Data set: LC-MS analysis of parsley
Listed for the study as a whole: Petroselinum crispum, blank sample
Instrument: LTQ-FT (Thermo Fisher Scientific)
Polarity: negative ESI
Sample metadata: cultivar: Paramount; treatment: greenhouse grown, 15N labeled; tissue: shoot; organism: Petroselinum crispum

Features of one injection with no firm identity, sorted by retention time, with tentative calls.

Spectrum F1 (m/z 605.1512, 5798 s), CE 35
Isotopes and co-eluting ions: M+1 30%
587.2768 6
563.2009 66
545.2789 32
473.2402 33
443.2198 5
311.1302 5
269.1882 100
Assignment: Tentative composition C28H29O15-. This scan alone may not settle the call. Much of the strong signal is not assigned to this ion.

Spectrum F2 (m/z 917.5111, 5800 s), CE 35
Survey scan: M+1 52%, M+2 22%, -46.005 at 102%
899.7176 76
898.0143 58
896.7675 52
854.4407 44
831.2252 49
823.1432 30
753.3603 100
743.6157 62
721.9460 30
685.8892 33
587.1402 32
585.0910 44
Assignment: Tentative composition C46H77O18-. This scan alone may not settle the call. Much of the strong signal is not assigned to this ion.

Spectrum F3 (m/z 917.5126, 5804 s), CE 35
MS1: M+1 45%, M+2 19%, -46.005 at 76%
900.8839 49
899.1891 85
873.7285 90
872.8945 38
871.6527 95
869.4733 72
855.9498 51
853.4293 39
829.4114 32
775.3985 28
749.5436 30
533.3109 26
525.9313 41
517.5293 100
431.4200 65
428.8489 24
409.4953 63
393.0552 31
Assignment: Tentative composition C46H77O18-. This scan alone may not settle the call. Much of the strong signal is not assigned to this ion.

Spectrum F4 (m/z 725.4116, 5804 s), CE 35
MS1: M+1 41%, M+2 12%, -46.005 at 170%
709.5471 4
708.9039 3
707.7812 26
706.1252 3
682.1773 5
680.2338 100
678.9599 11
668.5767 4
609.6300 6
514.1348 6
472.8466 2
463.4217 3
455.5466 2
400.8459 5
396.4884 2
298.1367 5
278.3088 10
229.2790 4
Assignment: Tentative composition C38H61O13-. Much of the strong signal is not assigned to this ion.

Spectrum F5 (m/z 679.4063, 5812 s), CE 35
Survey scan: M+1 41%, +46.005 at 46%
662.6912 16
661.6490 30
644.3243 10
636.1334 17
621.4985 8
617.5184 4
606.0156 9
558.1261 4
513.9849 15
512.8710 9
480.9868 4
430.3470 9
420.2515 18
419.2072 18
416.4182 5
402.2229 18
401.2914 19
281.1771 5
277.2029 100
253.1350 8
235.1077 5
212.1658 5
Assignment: Tentative composition C37H59O11-.
Annotated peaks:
- 277.2029 C14H29O5-
- 281.1771 C16H25O4-
- 401.2914 C22H41O6-
- 419.2072 C23H31O7-
- 420.2515 C24H36O6-•

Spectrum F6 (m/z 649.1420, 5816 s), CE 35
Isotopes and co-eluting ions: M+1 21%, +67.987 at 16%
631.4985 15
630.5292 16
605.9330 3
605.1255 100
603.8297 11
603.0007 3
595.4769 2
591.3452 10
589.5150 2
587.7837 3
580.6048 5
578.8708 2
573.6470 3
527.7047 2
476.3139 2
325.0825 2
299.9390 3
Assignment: Tentative formulas, best first: C21H35N2O17P2- (27% of fragment height). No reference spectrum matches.

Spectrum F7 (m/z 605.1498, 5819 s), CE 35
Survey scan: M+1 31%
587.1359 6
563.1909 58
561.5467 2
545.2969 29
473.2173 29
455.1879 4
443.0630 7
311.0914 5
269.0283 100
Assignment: Tentative composition C28H29O15-. This scan alone may not settle the call. Much of the strong signal is not assigned to this ion.

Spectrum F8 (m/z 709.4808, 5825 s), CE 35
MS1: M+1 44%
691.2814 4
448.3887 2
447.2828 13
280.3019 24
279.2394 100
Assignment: Tentative composition C40H70O8P-. This scan alone may not settle the call. Much of the strong signal is not assigned to this ion.

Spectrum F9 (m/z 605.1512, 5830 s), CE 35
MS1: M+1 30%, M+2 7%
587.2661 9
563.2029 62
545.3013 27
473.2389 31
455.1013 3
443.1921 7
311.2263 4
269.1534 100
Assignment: Tentative composition C28H29O15-. This scan alone may not settle the call. Much of the strong signal is not assigned to this ion.

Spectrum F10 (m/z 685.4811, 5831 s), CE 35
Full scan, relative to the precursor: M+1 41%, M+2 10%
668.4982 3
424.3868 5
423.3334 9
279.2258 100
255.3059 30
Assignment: Tentative composition C38H70O8P-.
Annotated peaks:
- 255.3059 C18H39-

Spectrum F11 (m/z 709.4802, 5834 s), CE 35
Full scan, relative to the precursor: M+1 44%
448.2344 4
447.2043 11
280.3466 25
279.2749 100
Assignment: Tentative composition C40H70O8P-. This scan alone may not settle the call. Much of the strong signal is not assigned to this ion.

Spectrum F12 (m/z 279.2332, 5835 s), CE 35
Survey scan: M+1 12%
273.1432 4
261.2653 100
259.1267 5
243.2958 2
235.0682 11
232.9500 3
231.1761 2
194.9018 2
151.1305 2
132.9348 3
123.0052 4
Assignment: Tentative composition C18H31O2-. This scan alone may not settle the call. Much of the strong signal is not assigned to this ion.

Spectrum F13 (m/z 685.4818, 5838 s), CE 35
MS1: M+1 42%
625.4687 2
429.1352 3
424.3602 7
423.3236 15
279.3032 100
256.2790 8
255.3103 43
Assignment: Tentative composition C38H70O8P-. This scan alone may not settle the call.

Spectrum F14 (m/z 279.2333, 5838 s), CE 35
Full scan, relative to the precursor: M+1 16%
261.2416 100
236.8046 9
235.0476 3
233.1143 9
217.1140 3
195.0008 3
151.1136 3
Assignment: Tentative composition C18H31O2-. This scan alone may not settle the call. Much of the strong signal is not assigned to this ion.

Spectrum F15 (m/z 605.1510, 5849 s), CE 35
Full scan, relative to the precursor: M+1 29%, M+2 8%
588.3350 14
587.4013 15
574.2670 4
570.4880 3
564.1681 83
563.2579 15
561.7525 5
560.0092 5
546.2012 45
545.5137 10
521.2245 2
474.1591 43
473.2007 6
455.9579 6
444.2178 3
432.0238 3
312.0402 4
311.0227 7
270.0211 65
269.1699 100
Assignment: Tentative composition C28H29O15-. This scan alone may not settle the call. Much of the strong signal is not assigned to this ion.

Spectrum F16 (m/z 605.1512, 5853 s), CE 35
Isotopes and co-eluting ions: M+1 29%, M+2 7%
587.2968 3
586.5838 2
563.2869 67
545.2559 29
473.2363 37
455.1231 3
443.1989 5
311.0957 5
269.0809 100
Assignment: Tentative composition C28H29O15-. This scan alone may not settle the call. Much of the strong signal is not assigned to this ion.

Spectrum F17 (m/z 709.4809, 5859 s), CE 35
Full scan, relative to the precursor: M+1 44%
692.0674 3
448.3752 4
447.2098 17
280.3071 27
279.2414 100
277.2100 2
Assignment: Tentative composition C40H70O8P-. This scan alone may not settle the call. Much of the strong signal is not assigned to this ion.

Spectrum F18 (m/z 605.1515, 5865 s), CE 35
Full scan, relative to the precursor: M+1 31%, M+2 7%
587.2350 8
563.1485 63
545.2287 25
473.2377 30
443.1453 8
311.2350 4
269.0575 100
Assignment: Tentative composition C28H29O15-. This scan alone may not settle the call. Much of the strong signal is not assigned to this ion.

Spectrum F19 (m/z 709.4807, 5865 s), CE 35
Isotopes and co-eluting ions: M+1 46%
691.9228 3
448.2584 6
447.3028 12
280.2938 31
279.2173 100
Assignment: Tentatively CCCCCC=CCC=CCCCCCCCC(=O)OCC(COP(=O)(O)OC)OC(=O)CCCCCCCC=CCC=CCCCCC or a related isomer (C40H71O8P, [M-H]-). This scan alone may not settle the call.
Annotated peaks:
- 279.2173 C14H31O5-
- 447.3028 C27H44O3P-

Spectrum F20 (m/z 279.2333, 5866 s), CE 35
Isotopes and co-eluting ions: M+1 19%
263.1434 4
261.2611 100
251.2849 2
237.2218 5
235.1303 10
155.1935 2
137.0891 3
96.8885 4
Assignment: Tentative composition C18H31O2-. This scan alone may not settle the call. Much of the strong signal is not assigned to this ion.

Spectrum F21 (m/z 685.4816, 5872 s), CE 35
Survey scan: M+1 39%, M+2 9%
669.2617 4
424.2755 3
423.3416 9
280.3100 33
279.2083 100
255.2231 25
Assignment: Tentative composition C38H70O8P-.
Annotated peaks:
- 279.2083 C14H32O3P-

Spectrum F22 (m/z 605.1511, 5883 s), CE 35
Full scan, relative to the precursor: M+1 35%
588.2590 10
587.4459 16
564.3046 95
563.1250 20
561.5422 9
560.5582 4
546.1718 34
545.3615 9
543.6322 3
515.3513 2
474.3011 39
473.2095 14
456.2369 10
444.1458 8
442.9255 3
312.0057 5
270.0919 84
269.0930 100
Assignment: Tentative composition C28H29O15-. This scan alone may not settle the call. Much of the strong signal is not assigned to this ion.
